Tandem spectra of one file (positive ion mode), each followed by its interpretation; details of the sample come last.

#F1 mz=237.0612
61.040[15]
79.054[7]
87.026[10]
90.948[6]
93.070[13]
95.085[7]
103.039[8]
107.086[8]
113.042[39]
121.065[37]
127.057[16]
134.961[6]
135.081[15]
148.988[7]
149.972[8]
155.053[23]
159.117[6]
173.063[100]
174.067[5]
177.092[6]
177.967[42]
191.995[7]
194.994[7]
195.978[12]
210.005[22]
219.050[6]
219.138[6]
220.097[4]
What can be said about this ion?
Low-mass fragments fit 103.039 C4H7O3+. Elutes at 1.9 min.

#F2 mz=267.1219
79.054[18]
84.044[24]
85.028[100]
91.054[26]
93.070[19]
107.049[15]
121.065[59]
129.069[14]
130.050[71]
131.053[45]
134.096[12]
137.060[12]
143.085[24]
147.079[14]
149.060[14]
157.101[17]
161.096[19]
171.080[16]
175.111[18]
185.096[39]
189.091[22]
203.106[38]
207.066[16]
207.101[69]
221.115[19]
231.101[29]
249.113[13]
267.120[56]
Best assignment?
Mass differences fit 2 H2O to 231.101, C2H4O2 to 207.101, CH2O2 + H2O to 203.106, C6H10O4 to 121.065. Low-mass fragments fit 157.101 C12H13+, 143.085 C11H11+, 134.096 C9H12N+, 130.050 C5H8NO3+, 121.065 C8H9O+, 107.049 C7H7O+, 93.070 C7H9+, 91.054 C7H7+, 85.028 C4H5O2+, 84.044 C4H6NO+, 79.054 C6H7+. Elutes at 1.9 min.

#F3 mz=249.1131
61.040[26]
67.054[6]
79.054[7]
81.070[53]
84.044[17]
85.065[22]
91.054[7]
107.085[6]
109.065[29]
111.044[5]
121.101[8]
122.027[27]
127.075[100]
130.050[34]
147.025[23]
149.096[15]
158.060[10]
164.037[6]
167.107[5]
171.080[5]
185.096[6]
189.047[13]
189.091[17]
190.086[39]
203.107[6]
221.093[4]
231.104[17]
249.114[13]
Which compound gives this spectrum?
Low-mass fragments fit 149.096 C10H13O+, 127.075 C7H11O2+, 121.101 C9H13+, 109.065 C7H9O+, 107.085 C8H11+, 91.054 C7H7+, 85.065 C5H9O+, 84.044 C4H6NO+, 81.070 C6H9+, 79.054 C6H7+, 67.054 C5H7+. Elutes at 1.8 min.

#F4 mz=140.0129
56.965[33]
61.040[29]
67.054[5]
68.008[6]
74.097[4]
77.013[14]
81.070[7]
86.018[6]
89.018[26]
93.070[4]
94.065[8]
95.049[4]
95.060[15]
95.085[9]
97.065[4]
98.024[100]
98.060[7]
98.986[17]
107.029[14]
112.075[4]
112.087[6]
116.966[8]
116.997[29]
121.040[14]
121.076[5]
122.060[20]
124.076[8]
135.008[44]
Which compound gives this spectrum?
No confident match or formula. Elutes at 1.8 min.

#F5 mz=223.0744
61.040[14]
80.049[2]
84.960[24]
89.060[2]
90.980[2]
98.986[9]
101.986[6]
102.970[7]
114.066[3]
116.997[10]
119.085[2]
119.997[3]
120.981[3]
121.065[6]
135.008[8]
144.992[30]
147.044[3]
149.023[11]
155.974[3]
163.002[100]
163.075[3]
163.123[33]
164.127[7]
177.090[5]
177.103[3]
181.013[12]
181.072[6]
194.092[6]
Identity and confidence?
Tentative composition C7H15N2O4S+. This scan alone may not settle the call. Some main peaks are unassigned, so the spectrum may be mixed. Elutes at 1.9 min.

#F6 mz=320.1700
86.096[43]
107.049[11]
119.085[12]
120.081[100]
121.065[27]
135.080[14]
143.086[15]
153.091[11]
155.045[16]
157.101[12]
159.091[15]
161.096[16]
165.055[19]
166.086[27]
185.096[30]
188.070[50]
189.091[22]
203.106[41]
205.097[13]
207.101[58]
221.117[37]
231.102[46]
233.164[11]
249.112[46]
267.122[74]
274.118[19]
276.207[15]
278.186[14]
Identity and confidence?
Formula candidates: C14H26NO7+, score 0.77. Under C14H26NO7+: assigned ions: 267.122 C14H19O5+, 249.112 C14H17O4+, 231.102 C14H15O3+, 221.117 C13H17O3+, 207.101 C12H15O3+, 203.106 C13H15O2+, 189.091 C12H13O2+, 188.070 C11H10NO2+, 185.096 C13H13O+, 166.086 C9H12NO2+, 165.055 C9H9O3+, 161.096 C11H13O+, 157.101 C12H13+, 153.091 C9H13O2+, 143.086 C11H11+, 135.080 C9H11O+, 121.065 C8H9O+, 119.085 C9H11+, 107.049 C7H7O+. Elutes at 1.9 min.

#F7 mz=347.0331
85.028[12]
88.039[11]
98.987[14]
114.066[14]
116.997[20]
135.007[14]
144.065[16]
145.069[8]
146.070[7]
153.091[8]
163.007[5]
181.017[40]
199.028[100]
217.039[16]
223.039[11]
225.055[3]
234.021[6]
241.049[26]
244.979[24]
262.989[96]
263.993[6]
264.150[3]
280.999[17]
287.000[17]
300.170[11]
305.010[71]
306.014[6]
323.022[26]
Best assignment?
Low-mass fragments fit 144.065 C6H10NO3+, 114.066 C4H8N3O+, 88.039 C3H6NO2+, 85.028 C4H5O2+. Elutes at 1.9 min.

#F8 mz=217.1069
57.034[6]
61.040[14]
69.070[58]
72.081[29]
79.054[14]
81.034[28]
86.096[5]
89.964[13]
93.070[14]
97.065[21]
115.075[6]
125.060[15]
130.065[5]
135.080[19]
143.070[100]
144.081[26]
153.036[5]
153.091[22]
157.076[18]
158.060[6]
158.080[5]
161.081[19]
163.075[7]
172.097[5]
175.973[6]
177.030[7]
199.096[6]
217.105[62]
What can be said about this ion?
Mass differences fit CH2O2 + H2O to 153.091. Low-mass fragments fit 172.097 C8H14NO3+, 161.081 C7H13O4+, 157.076 C10H9N2+, 144.081 C10H10N+, 143.070 C7H11O3+, 130.065 C9H8N+, 125.060 C7H9O2+, 115.075 C6H11O2+, 97.065 C6H9O+, 93.070 C7H9+, 81.034 C5H5O+, 79.054 C6H7+, 72.081 C4H10N+, 69.070 C5H9+, 57.034 C3H5O+. Elutes at 1.9 min.

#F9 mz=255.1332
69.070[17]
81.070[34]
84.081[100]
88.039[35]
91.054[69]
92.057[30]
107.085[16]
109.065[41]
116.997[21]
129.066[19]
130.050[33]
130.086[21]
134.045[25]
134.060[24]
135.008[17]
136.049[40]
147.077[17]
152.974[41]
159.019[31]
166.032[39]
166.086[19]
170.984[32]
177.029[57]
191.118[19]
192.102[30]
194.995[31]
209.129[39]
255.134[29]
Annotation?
C12H19N2O4+; most likely C12H18N2O4 as [M+H]+. No structure assigned. Class: Carboxylic acids and derivatives. (p = 0.75). Elutes at 1.9 min.
Ranked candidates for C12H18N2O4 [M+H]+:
CCC=CC=CC(=O)NC(CCC(N)=O)C(=O)O (in silico) (0.12)
other (0.88)
Fragment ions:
69.070 = C5H9+
81.070 = C6H9+
84.081 = C5H10N+
88.039 = C3H6NO2+
91.054 = C7H7+
107.085 = C8H11+
109.065 = C7H9O+
129.066 = C5H9N2O2+
130.050 = C5H8NO3+
130.086 = C6H12NO2+
134.045 = C4H8NO4+
134.060 = C8H8NO+
147.077 = C5H11N2O3+
166.086 = C9H12NO2+ loss of C3H7NO2
191.118 = C11H15N2O+ loss of CH2O2 + H2O
192.102 = C11H14NO2+ loss of CH5NO2
209.129 = C11H17N2O2+ loss of CH2O2
255.134 = precursor

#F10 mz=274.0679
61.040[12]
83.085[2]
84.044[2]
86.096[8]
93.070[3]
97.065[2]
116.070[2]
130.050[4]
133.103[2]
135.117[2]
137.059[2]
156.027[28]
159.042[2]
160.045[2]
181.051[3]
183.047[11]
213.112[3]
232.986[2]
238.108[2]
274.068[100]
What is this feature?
[M+Na]+ of C12H13NO5, probably Phenylacetylaspartic acid, O=C(O)CC(NC(=O)Cc1ccccc1)C(=O)O. Class: Carboxylic acids and derivatives. This ion alone may not settle the call. (p = 0.85). Elutes at 1.9 min.
Fragment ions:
83.085 = C6H11+
84.044 = C4H6NO+
93.070 = C7H9+ (*Cc1ccccc1)
97.065 = C6H9O+
116.070 = C5H10NO2+
130.050 = C5H8NO3+
137.059 = C8H9O2+
156.027 = C4H7NNaO4+
159.042 = C8H8NaO2+
274.068 = precursor

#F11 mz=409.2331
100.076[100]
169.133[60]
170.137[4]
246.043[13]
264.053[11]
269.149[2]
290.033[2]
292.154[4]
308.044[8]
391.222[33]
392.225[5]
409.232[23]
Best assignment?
Mass differences fit H2O to 391.222. Formula candidates: C21H33N2O6+, score 0.80. The first would be C21H32N2O6 as [M+H]+. Under C21H33N2O6+: fragments: 391.222 C21H31N2O5+, 169.133 C9H17N2O+, 100.076 C5H10NO+. Elutes at 1.8 min.

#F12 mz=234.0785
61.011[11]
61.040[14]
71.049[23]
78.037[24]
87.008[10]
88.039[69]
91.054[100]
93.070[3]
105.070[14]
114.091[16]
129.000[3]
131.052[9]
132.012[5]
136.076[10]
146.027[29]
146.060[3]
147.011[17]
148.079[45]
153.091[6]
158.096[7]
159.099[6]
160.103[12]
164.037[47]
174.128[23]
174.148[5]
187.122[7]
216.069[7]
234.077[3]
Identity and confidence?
C9H16NO4S+; most likely C9H15NO4S as [M+H]+. No structure assigned. This scan alone may not settle the call. (p = 0.87). Elutes at 1.9 min.
Ranked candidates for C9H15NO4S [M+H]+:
CC(C)C(=O)NCCSC(=O)CC(=O)O (0.23)
CCCC(=O)NCCSC(=O)CC(=O)O (in silico) (0.03)
other (0.74)
Fragment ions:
61.011 = C2H5S+
71.049 = C4H7O+
78.037 = C2H8NS+
87.008 = C3H3O3+
88.039 = C3H6NO2+
91.054 = C7H7+
105.070 = C8H9+
114.091 = C6H12NO+
131.052 = C6H11OS+
132.012 = C4H6NO2S+
136.076 = C8H10NO+ loss of CH6O3S
146.027 = C5H8NO2S+ loss of C4H8O2
147.011 = C5H7O3S+ loss of C4H9NO
148.079 = C6H14NOS+ loss of C3H2O3
153.091 = C9H13O2+ loss of H3NO2S
164.037 = C5H10NO3S+ loss of C4H6O
216.069 = C9H14NO3S+ loss of H2O
234.077 = precursor

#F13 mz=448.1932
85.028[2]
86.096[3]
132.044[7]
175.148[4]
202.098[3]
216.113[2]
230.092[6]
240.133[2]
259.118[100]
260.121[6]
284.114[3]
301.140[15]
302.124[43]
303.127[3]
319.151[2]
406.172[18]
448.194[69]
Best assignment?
Tentatively NC1=NC2NCC(CNc3ccc(C(=O)NC(CCC(=O)O)C(=O)O)cc3)NC2C(=O)N1 (C19H25N7O6, [M+H]+). Class: Carboxylic acids and derivatives. (p = 0.58). Elutes at 1.9 min.
Ranked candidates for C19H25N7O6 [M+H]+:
NC1=NC2NCC(CNc3ccc(C(=O)NC(CCC(=O)O)C(=O)O)cc3)NC2C(=O)N1 (0.58)
other (0.42)
Fragment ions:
132.044 = C8H6NO+
230.092 = C12H12N3O2+
302.124 = C14H16N5O3+
406.172 = C18H24N5O6+ loss of CH2N2
448.194 = precursor

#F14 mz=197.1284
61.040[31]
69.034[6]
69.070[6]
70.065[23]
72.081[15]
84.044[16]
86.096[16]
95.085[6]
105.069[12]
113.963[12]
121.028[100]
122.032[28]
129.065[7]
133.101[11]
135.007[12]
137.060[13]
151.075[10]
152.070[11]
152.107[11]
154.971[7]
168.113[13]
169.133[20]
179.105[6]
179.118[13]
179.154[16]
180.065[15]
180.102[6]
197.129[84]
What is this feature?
Tentative composition C10H17N2O2+. Elutes at 1.9 min.

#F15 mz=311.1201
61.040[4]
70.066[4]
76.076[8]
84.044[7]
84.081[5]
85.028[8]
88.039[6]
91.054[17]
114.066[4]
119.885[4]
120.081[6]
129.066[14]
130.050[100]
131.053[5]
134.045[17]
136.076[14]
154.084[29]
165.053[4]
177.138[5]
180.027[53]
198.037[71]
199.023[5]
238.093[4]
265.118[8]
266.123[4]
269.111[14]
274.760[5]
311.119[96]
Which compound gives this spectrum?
Low-mass fragments fit 136.076 C8H10NO+, 130.050 C5H8NO3+, 129.066 C5H9N2O2+, 120.081 C8H10N+, 91.054 C7H7+, 88.039 C3H6NO2+, 85.028 C4H5O2+, 84.044 C4H6NO+, 76.076 C3H10NO+. Elutes at 1.9 min.

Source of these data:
Sample origin: Homo sapiens
Instrument: Q Exactive
Sample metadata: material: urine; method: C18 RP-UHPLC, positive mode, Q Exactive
Title: IIN - Seed Urine Data
